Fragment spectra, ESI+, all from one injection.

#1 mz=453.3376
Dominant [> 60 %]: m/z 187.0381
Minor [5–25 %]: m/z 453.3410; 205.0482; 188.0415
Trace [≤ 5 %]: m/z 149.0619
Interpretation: Best ion formula, uncertain: C28H46NaO3+. Retention time: 10.2 min.
Ranked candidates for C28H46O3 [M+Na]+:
Cc1c(O)cc2c(c1C=O)OC(C)(CCCC(C)CCCC(C)CCCC(C)C)CC2: 11%
Cc1cc(O)c(C=O)c2c1OC(C)(CCCC(C)CCCC(C)CCCC(C)C)CC2: 10%
CC(=O)c1c(O)ccc2c1OC(C)(CCCC(C)CCCC(C)CCCC(C)C)CC2: 6%
CC(=O)c1cc2c(cc1O)OC(C)(CCCC(C)CCCC(C)CCCC(C)C)CC2: 4%
other: 69%

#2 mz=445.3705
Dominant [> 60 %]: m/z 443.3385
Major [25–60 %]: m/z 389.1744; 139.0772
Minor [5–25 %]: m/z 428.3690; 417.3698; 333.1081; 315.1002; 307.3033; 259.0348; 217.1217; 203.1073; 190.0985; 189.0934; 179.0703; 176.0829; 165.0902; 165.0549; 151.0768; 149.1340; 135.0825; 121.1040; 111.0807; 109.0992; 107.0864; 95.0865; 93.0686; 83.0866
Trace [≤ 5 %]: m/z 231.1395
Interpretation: Composition C29H49O3+; not identified further. This scan alone may not settle the call. Retention time: 10.2 min.

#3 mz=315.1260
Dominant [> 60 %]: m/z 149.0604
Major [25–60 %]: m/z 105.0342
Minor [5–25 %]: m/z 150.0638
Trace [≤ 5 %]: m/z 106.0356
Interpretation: [M+H]+ of C18H18O5; probably Diethylene glycol dibenzoate, O=C(OCCOCCOC(=O)c1ccccc1)c1ccccc1 or a near isomer. Retention time: 10.3 min.
Ranked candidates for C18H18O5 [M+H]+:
Diethylene glycol dibenzoate, O=C(OCCOCCOC(=O)c1ccccc1)c1ccccc1: 42%
other: 58%

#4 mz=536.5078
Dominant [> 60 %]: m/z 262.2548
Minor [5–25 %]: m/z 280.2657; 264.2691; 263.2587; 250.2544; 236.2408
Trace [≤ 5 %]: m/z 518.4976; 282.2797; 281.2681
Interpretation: Fragment formulas: 280.2657 C18H34NO+, 264.2691 C18H34N+, 262.2548 C18H32N+, 250.2544 C17H32N+. A weak lead: Cer 34:2;O2, C34H65NO3, [M+H]+. Retention time: 10.4 min.

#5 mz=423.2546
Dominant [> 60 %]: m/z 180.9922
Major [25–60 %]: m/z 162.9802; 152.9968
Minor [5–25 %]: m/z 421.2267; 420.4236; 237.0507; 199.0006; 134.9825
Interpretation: Likely formula C20H39O7P ([M+H]+, ion C20H40O7P+). This scan alone may not settle the call. Retention time: 10.4 min.
Ranked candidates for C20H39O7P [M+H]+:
dibutyl 2-dibutoxyphosphorylbutanedioate, CCCCOC(=O)CC(C(=O)OCCCC)P(=O)(OCCCC)OCCCC: 30%
(1,4-dioctoxy-1,4-dioxobutan-2-yl)phosphonic acid, CCCCCCCCOC(=O)CC(C(=O)OCCCCCCCC)P(=O)(O)O: 11%
other: 59%

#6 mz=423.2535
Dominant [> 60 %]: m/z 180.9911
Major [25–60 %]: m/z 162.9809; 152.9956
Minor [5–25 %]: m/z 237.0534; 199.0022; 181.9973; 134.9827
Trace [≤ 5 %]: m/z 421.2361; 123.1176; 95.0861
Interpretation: Likely formula C20H39O7P ([M+H]+, ion C20H40O7P+). This scan alone may not settle the call. Retention time: 10.4 min.
Ranked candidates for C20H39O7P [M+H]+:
dibutyl 2-dibutoxyphosphorylbutanedioate, CCCCOC(=O)CC(C(=O)OCCCC)P(=O)(OCCCC)OCCCC: 30%
(1,4-dioctoxy-1,4-dioxobutan-2-yl)phosphonic acid, CCCCCCCCOC(=O)CC(C(=O)OCCCCCCCC)P(=O)(O)O: 11%
other: 59%

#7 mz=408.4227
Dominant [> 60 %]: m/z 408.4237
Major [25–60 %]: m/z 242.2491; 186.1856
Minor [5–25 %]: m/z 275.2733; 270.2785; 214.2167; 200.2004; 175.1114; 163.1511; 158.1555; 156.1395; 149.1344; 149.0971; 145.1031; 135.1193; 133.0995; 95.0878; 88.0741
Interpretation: Likely formula C27H53NO ([M+H]+, ion C27H54NO+). This scan alone may not settle the call. Retention time: 10.6 min.
Ranked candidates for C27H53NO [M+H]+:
N-pentyldocos-11-enamide, CCCCCCCCCCC=CCCCCCCCCCC(=O)NCCCCC: 28%
other: 72%

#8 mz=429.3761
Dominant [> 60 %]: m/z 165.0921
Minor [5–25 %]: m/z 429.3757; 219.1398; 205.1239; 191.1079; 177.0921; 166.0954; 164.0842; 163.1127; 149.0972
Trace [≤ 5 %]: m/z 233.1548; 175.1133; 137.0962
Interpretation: Main product ions: 205.1239 C13H17O2+, 177.0921 C11H13O2+, 165.0921 C10H13O2+, 163.1127 C11H15O+. Likely formula C29H48O2 ([M+H]+, ion C29H49O2+). Likely class: Prenol lipids. Retention time: 10.6 min.
Ranked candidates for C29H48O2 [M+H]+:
C=C(C)CCCC(C)CCCC(C)CCCC1(C)CCc2c(C)c(O)c(C)c(C)c2O1: 30%
C=C(C)C(CCC(C)CCCC(C)C)CCC1(C)CCc2c(C)c(O)c(C)c(C)c2O1: 3%
other: 67%

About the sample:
Source: Homo sapiens
Mass spectrometer: maXis
Preparation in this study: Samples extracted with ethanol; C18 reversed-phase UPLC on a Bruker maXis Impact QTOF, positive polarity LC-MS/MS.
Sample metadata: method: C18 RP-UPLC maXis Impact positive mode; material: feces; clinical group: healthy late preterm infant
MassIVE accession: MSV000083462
